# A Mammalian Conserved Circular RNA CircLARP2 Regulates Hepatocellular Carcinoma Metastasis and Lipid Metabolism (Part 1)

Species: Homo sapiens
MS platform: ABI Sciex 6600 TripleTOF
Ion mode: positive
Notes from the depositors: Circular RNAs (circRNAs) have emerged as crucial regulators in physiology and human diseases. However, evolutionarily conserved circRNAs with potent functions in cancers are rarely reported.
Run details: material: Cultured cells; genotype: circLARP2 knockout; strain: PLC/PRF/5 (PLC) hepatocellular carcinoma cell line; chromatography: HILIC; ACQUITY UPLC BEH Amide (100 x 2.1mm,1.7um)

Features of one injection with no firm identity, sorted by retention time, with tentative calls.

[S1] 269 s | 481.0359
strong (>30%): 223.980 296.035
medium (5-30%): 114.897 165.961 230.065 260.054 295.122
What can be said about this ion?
Ranked ion formulas (unconfirmed): C19H17N2O9S2+ 0.15.

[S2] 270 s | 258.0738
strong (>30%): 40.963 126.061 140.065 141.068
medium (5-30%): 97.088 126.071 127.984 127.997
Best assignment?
Ion formula C9H17KNO5+; adduct and structure open. Another ion of the same compound would help confirm this. Some main peaks are unassigned, so the spectrum may be mixed.

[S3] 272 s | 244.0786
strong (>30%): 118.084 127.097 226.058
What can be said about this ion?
Ion formula C8H15NNaO6+; adduct and structure open. Another ion of the same compound would help confirm this.

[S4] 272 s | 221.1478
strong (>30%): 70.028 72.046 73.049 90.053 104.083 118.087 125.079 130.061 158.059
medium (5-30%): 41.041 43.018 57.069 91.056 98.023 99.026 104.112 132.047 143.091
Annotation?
By mass alone: 90.053 C3H8NO2+, 57.069 C4H9+, 43.018 C2H3O+. The spectrum may be mixed.

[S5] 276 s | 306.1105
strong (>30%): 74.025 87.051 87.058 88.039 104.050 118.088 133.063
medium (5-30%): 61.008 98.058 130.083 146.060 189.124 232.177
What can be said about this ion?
By mass alone: 104.050 C7H6N+, 88.039 C3H6NO2+. The spectrum may be mixed.

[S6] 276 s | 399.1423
strong (>30%): 102.051 136.058 250.083 [C11H12N3O4+] 250.109
medium (5-30%): 40.961 74.058 264.084 326.061 337.055
Annotation?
Ion formula C15H23N6O5S+; adduct and structure open. A better scan would help confirm this. Estimated probability 0.98. The spectrum may be mixed.

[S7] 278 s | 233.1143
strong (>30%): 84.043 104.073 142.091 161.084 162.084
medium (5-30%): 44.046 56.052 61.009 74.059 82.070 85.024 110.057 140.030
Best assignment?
Precursor loses C5H7NO3 to 104.073. By mass alone: 74.059 C3H8NO+. The spectrum may be mixed.

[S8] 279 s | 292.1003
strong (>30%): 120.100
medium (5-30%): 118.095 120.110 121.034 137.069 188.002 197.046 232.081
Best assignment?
Precursor loses C2H4O2 to 232.081. By mass alone: 120.100 C5H14NO2+.

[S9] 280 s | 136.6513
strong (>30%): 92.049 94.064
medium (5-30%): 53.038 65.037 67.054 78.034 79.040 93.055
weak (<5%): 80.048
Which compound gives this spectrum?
Unassigned. The spectrum may be mixed.

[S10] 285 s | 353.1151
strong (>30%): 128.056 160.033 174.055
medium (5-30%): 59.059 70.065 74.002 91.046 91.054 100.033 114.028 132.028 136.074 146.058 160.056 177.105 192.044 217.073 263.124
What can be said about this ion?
By mass alone: 70.065 C4H8N+, 59.059 C2H7N2+.

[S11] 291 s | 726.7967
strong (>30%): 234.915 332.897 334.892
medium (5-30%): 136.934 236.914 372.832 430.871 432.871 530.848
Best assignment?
Ranked ion formulas (unconfirmed): C16H6BrCl2N2O22+ 0.08.

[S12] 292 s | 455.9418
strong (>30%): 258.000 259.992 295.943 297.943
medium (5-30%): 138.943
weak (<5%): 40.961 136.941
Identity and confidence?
Reads as inorganic or metal-containing ion. A better scan would help confirm this. Estimated probability 0.78.

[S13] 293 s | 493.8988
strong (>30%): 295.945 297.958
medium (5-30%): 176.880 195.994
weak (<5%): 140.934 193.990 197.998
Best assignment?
Reads as inorganic or metal-containing ion. Estimated probability 0.65.

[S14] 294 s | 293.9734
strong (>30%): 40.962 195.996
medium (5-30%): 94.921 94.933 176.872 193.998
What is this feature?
Reads as inorganic or metal-containing ion. Estimated probability 0.80.

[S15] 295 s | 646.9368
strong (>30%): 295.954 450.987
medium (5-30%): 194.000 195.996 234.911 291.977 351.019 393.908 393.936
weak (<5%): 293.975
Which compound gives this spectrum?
Reads as inorganic or metal-containing ion. Estimated probability 0.65.

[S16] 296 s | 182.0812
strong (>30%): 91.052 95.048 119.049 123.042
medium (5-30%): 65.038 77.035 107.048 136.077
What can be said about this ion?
Ion formula C9H12NO3+; adduct and structure open. Another ion of the same compound would help confirm this. Some main peaks are unassigned, so the spectrum may be mixed.

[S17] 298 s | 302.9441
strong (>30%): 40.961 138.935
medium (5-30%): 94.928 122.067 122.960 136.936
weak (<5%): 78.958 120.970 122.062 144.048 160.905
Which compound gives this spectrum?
Reads as inorganic or metal-containing ion. Estimated probability 0.65.

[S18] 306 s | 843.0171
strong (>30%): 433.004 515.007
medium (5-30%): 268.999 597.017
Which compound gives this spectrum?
Reads as salt cluster ion (C20H30O20Na11+). Estimated probability 0.88.

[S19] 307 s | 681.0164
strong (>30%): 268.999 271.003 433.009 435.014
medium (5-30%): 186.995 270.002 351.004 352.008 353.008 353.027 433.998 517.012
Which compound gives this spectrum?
Ranked ion formulas (unconfirmed): C19H22O25P+ 0.40.

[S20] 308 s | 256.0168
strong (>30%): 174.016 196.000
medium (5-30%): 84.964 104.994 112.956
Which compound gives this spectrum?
Ranked ion formulas (unconfirmed): C4H12NNaO8P+ 0.26.

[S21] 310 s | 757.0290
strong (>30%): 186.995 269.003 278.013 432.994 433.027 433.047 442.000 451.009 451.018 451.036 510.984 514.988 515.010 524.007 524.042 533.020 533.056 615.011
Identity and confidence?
Ranked ion formulas (unconfirmed): C28H22O23P+ 0.30.

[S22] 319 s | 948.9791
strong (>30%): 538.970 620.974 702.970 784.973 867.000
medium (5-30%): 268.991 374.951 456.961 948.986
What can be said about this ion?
Reads as salt cluster ion (C20H33O24Na11K+). Estimated probability 0.79.

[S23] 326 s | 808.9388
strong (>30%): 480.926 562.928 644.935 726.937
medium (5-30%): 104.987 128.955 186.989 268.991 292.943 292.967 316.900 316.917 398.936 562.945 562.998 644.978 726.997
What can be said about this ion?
Reads as salt cluster ion (C16H27O20PNa7K2+). Estimated probability 0.68.

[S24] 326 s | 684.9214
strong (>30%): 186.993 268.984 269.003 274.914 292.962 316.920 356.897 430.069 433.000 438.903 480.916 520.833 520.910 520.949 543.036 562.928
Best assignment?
Reads as inorganic or metal-containing ion. Estimated probability 0.65.

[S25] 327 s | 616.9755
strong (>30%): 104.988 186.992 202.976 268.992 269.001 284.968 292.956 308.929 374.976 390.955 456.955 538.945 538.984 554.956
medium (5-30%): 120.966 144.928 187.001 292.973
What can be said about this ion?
Reads as inorganic or metal-containing ion. Estimated probability 0.65.
